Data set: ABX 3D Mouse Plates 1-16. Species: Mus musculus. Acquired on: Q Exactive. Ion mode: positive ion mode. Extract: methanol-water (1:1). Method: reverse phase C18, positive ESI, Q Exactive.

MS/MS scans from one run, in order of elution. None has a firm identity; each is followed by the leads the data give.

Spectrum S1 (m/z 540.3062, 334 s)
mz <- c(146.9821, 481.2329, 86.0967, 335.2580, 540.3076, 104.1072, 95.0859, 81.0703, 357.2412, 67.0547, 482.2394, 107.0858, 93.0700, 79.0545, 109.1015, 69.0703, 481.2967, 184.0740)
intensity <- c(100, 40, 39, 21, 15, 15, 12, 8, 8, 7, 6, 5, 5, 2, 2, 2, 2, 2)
assignment <- c("C2H5NaO4P+", "C23H39NaO7P+ (C3H9N lost)", "C5H12N+", "C21H35O3+", "precursor", "C5H14NO+", "C7H11+", "C6H9+", NA, "C5H7+", NA, "C8H11+", "C7H9+", NA, NA, NA, NA, NA)
Result: Tentatively the lipid LPC 18:3 (C26H48NO7P, [M+Na]+).

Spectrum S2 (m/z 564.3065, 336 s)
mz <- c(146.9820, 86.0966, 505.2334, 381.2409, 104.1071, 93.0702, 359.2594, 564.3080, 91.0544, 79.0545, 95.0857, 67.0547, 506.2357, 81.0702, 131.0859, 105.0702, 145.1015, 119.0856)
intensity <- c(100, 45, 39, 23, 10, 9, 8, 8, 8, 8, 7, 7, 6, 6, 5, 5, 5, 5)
assignment <- c("C2H5NaO4P+", "C5H12N+", "C25H39NaO7P+ (C3H9N lost)", NA, "C5H14NO+", "C7H9+", "C23H35O3+", "precursor", "C7H7+", "C6H7+", "C7H11+", "C5H7+", NA, "C6H9+", "C10H11+", "C8H9+", "C11H13+", "C9H11+")
Result: Probably LPC 20:5, C28H48NO7P, as [M+Na]+.

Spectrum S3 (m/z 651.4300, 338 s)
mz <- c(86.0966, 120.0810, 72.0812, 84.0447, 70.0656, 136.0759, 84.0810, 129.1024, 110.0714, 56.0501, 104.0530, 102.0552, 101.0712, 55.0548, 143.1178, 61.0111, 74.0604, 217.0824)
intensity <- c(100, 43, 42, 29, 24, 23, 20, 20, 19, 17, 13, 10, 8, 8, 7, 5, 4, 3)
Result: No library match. No formula scored well. Fragments with one fitting formula: 143.1178 C7H15N2O+, 136.0759 C8H10NO+, 120.0810 C8H10N+, 110.0714 C5H8N3+, 102.0552 C4H8NO2+, 101.0712 C4H9N2O+, 86.0966 C5H12N+, 84.0810 C5H10N+, 84.0447 C4H6NO+, 72.0812 C4H10N+, 70.0656 C4H8N+, 56.0501 C3H6N+, 55.0548 C4H7+.

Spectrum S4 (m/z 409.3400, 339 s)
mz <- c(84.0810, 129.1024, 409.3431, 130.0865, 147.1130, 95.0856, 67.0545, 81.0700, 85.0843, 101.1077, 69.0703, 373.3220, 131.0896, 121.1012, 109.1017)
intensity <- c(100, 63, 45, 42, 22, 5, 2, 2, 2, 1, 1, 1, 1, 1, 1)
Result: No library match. No formula scored well. Fragments with one fitting formula: 147.1130 C6H15N2O2+, 130.0865 C6H12NO2+, 84.0810 C5H10N+.

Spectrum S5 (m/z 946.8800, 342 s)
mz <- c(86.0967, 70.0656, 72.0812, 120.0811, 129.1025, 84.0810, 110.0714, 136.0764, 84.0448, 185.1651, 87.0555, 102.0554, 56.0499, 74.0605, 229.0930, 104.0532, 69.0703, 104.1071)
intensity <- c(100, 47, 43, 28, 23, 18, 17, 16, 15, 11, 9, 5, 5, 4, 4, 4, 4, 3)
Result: Best ion formula, uncertain: C60H116NO6+.

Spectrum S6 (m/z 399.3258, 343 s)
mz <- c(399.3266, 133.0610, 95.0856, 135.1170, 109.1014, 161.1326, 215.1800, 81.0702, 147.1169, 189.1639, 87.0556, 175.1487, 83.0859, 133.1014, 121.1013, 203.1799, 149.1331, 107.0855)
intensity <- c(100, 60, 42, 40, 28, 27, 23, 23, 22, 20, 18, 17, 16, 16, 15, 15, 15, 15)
assignment <- c("precursor", NA, "C7H11+", "C10H15+", "C8H13+", "C12H17+", "C16H23+", "C6H9+", "C11H15+", "C14H21+", NA, "C13H19+", "C6H11+", "C10H13+", "C9H13+", "C15H23+", "C11H17+", "C8H11+")
Result: C27H43O2+; most likely C27H46O4 as [M+H-2H2O]+. No structure assigned. Likely class: Steroids and steroid derivatives.
Candidates, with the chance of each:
3beta,7beta-Dihydroxy-5beta-cholestan-26-oic acid, CC(CCCC(C)C1CCC2C3C(O)CC4CC(O)CCC4(C)C3CCC12C)C(=O)O as [M+H-2H2O]+: 0.10
3-hydroxy-5-cholestenoic acid, CC(CCCC(C)C1CCC2C3CC=C4CC(O)CCC4(C)C3CCC12C)C(=O)O as [M+H-H2O]+: 0.10
other: 0.80

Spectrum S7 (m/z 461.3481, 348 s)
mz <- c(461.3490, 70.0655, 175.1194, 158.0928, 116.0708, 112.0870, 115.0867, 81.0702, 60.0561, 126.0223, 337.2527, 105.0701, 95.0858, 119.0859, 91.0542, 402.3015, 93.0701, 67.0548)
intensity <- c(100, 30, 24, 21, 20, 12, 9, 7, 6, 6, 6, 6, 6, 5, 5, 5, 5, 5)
assignment <- c("precursor", "C4H8N+", "C6H15N4O2+", "C6H12N3O2+", "C5H10NO2+", "C5H10N3+", "C5H11N2O+", "C6H9+", NA, NA, "C24H33O+", "C8H9+", "C7H11+", "C9H11+", "C7H7+", "C25H40NO3+ (CH5N3 lost)", "C7H9+", "C5H7+")
Result: Probably FA 20:4 amide of arginine, C26H44N4O3, as [M+H]+.

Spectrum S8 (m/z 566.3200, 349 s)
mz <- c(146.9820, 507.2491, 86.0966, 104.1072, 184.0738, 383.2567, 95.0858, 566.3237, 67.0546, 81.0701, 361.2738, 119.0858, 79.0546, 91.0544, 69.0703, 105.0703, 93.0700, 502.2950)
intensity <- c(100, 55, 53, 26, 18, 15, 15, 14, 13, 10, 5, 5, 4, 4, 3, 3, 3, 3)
assignment <- c("C2H5NaO4P+", "C25H41NaO7P+ (C3H9N lost)", "C5H12N+", "C5H14NO+", NA, NA, "C7H11+", "precursor", "C5H7+", "C6H9+", "C23H37O3+", "C9H11+", "C6H7+", "C7H7+", NA, NA, NA, NA)
Result: C28H50NNaO7P+; most likely C28H50NO7P as [M+Na]+. No structure assigned. Likely class: Glycerophospholipids.

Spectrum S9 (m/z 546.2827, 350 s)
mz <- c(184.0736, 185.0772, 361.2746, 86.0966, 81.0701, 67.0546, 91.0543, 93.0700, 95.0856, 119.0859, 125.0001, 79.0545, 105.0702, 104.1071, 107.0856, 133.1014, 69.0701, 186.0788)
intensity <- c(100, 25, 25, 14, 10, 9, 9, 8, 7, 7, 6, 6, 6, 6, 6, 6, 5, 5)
assignment <- c("C5H15NO4P+", NA, "C23H37O3+", "C5H12N+", "C6H9+", "C5H7+", "C7H7+", "C7H9+", "C7H11+", "C9H11+", "C2H6O4P+", "C6H7+", "C8H9+", "C5H14NO+", "C8H11+", "C10H13+", "C5H9+", NA)
Result: Tentatively the lipid LPS 20:4 (C26H44NO9P, [M+H]+).

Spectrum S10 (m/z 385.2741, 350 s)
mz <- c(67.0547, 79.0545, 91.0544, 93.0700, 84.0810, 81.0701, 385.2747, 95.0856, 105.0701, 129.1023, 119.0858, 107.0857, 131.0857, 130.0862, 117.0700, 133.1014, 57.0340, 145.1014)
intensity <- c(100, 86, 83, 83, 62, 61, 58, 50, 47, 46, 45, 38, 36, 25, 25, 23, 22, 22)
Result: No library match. No formula scored well. Fragments with one fitting formula: 145.1014 C11H13+, 133.1014 C10H13+, 131.0857 C10H11+, 130.0862 C6H12NO2+, 119.0858 C9H11+, 117.0700 C9H9+, 107.0857 C8H11+, 105.0701 C8H9+, 95.0856 C7H11+, 93.0700 C7H9+, 91.0544 C7H7+, 84.0810 C5H10N+, 81.0701 C6H9+, 79.0545 C6H7+, 67.0547 C5H7+, 57.0340 C3H5O+.

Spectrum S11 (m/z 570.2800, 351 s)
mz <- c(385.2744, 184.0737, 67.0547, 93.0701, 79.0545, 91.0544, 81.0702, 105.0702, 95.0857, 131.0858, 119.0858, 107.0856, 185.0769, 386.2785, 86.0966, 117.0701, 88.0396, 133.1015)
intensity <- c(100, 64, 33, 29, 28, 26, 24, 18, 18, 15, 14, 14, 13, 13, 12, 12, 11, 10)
assignment <- c("C25H37O3+", "C5H15NO4P+", "C5H7+", "C7H9+", "C6H7+", "C7H7+", "C6H9+", "C8H9+", "C7H11+", "C10H11+", "C9H11+", "C8H11+", NA, NA, "C5H12N+", "C9H9+", "C3H6NO2+", "C10H13+")
Result: Tentatively the lipid LPS 22:6 (C28H44NO9P, [M+H]+). This scan alone may not settle the call.

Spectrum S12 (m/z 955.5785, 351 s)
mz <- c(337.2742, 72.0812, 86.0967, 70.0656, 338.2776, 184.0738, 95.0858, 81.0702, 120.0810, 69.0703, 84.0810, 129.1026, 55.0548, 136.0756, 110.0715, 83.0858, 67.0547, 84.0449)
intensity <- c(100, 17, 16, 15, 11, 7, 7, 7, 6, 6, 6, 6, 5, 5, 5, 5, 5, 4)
assignment <- c("C21H37O3+", "C4H10N+", "C5H12N+", "C4H8N+", NA, "C5H15NO4P+", "C7H11+", "C6H9+", "C8H10N+", "C5H9+", "C5H10N+", NA, "C4H7+", "C8H10NO+", NA, "C6H11+", "C5H7+", NA)
Result: Best ion formula, uncertain: C46H89N2O14P2+. Likely class: Glycerophospholipids.

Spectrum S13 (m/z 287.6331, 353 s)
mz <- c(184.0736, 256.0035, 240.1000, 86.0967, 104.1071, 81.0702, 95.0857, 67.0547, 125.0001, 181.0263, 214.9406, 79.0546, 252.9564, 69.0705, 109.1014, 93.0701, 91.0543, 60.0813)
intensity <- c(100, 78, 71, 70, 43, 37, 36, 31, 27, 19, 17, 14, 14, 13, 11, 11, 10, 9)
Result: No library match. No formula scored well. Fragments with one fitting formula: 86.0967 C5H12N+, 81.0702 C6H9+, 79.0546 C6H7+, 69.0705 C5H9+, 67.0547 C5H7+, 60.0813 C3H10N+.

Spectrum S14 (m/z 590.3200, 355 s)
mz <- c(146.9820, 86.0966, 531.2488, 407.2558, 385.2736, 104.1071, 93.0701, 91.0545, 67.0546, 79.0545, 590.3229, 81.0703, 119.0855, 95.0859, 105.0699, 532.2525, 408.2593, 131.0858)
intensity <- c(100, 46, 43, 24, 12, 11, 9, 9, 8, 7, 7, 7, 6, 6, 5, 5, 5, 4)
assignment <- c("C2H5NaO4P+", "C5H12N+", "C27H41NaO7P+ (C3H9N lost)", NA, "C25H37O3+", "C5H14NO+", "C7H9+", "C7H7+", "C5H7+", "C6H7+", "precursor", "C6H9+", "C9H11+", "C7H11+", "C8H9+", NA, NA, "C10H11+")
Result: Tentatively the lipid LPC 22:6 (C30H50NO7P, [M+Na]+).

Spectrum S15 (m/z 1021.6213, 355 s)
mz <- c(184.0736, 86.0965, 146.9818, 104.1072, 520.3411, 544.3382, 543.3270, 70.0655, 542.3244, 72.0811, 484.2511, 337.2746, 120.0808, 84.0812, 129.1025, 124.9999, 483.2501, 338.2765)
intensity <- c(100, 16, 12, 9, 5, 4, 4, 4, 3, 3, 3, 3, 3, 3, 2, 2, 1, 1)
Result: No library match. No formula scored well. Fragments with one fitting formula: 104.1072 C5H14NO+, 86.0965 C5H12N+.

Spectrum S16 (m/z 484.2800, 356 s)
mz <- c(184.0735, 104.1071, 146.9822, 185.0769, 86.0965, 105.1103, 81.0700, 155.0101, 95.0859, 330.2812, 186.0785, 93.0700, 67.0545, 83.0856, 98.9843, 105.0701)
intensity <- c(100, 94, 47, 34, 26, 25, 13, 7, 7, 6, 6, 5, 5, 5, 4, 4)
assignment <- c(NA, "C5H14NO+", "C2H5NaO4P+", NA, "C5H12N+", NA, "C6H9+", NA, "C7H11+", NA, NA, "C7H9+", "C5H7+", "C6H11+", NA, NA)
Result: The ion is C23H44NNaO6P+. Likely class: Glycerophospholipids. This scan alone may not settle the call.

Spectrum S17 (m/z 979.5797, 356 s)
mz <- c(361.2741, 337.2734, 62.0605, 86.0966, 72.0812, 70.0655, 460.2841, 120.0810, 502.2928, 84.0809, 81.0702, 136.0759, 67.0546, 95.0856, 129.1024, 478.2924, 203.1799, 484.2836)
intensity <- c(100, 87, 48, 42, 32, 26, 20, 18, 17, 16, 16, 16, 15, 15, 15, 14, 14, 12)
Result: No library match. No formula scored well. Fragments with one fitting formula: 136.0759 C8H10NO+, 120.0810 C8H10N+, 95.0856 C7H11+, 86.0966 C5H12N+, 84.0809 C5H10N+, 81.0702 C6H9+, 72.0812 C4H10N+, 70.0655 C4H8N+, 67.0546 C5H7+, 62.0605 C2H8NO+.

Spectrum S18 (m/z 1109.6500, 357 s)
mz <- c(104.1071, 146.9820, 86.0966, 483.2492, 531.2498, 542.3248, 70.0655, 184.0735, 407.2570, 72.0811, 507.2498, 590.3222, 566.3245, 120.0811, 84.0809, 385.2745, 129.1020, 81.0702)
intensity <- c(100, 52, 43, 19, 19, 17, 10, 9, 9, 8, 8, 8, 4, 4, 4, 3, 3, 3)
assignment <- c("C5H14NO+", "C2H5NaO4P+", "C5H12N+", NA, NA, NA, "C4H8N+", NA, NA, "C4H10N+", NA, NA, NA, "C8H10N+", NA, NA, NA, NA)
Result: Best ion formula, uncertain: C56H100N2NaO14P2+.

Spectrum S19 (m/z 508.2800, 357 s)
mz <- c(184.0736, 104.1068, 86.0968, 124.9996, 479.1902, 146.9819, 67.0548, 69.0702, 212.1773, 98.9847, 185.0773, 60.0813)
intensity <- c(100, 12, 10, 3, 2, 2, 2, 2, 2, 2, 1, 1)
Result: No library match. Formula candidates: C25H44NNaO6P+ 0.16. Fragments with one fitting formula: 104.1068 C5H14NO+, 86.0968 C5H12N+.

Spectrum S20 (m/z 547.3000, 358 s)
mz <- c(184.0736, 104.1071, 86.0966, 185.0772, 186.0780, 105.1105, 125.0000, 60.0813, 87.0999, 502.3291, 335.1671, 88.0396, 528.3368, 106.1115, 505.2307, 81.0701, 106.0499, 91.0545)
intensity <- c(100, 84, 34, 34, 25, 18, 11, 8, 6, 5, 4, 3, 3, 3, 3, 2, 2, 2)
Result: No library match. No formula scored well. Fragments with one fitting formula: 104.1071 C5H14NO+, 86.0966 C5H12N+, 60.0813 C3H10N+.

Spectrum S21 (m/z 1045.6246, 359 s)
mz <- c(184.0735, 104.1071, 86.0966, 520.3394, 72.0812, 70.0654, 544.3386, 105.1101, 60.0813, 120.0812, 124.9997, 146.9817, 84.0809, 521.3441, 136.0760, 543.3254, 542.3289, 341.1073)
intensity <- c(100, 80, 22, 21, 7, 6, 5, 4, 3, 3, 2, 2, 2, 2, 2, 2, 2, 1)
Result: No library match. No formula scored well. Fragments with one fitting formula: 104.1071 C5H14NO+, 86.0966 C5H12N+, 72.0812 C4H10N+, 70.0654 C4H8N+.

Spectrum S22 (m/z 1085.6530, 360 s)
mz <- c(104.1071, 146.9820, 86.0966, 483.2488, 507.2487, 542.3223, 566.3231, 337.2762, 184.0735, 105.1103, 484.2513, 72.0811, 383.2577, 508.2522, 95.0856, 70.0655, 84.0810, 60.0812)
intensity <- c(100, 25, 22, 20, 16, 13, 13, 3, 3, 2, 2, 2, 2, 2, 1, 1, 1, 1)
assignment <- c("C5H14NO+", "C2H5NaO4P+", "C5H12N+", NA, NA, NA, NA, NA, NA, NA, NA, NA, NA, NA, NA, NA, NA, NA)
Result: Best ion formula, uncertain: C54H100N2NaO14P2+.

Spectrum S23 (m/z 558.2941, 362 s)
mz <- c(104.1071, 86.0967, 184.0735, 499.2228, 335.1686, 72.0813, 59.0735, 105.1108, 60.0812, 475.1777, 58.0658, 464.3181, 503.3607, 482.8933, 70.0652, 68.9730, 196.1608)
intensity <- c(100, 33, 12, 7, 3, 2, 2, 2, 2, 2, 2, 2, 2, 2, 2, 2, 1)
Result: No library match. Formula candidates: C24H48NO11S+ 0.24. Fragments with one fitting formula: 104.1071 C5H14NO+, 86.0967 C5H12N+.

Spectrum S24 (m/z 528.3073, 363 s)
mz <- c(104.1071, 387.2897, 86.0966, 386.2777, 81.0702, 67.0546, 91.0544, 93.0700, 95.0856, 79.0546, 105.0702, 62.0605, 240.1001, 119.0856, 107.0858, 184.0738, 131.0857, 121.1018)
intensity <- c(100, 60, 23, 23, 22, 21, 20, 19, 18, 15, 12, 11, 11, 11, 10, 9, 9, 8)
assignment <- c("C5H14NO+", "C25H39O3+", "C5H12N+", NA, "C6H9+", "C5H7+", "C7H7+", "C7H9+", "C7H11+", "C6H7+", "C8H9+", "C2H8NO+", "C8H19NO5P+", "C9H11+", "C8H11+", "C5H15NO4P+", "C10H11+", "C9H13+")
Result: Best ion formula, uncertain: C27H47NO7P+.

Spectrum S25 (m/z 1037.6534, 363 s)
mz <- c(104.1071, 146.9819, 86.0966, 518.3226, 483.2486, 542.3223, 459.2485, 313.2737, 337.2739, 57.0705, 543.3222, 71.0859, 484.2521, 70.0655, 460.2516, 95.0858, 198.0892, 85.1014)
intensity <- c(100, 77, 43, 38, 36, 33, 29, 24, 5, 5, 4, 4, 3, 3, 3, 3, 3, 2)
assignment <- c("C5H14NO+", "C2H5NaO4P+", "C5H12N+", "C24H50NNaO7P+", NA, NA, NA, NA, NA, "C4H9+", NA, NA, NA, NA, NA, NA, NA, NA)
Result: Probably LPC 17:1, C25H50NO7P, as [2M+Na]+. Another ion of the same compound would help confirm this.
